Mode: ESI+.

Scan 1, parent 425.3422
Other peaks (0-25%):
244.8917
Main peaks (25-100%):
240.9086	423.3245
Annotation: Best ion formula, uncertain: C29H45O2+. Elutes at 317 s.

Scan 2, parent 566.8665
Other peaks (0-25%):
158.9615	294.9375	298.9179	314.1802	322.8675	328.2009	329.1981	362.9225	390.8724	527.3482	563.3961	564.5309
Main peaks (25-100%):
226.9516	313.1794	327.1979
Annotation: Likely inorganic or metal-containing ion. Elutes at 363 s.

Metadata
Source given for the study: Multiple
Mass spectrometer: micrOTOF-Q II
Preparation in this study: Ethyl acetate extracts of isolate cultures; LC-MS on micrOTOF-Q II.
Strain: isolate 247
Treatment: root exudate added
Extract: ethyl acetate
Tags: Soil, Roots, Root Exudate, Phosphate
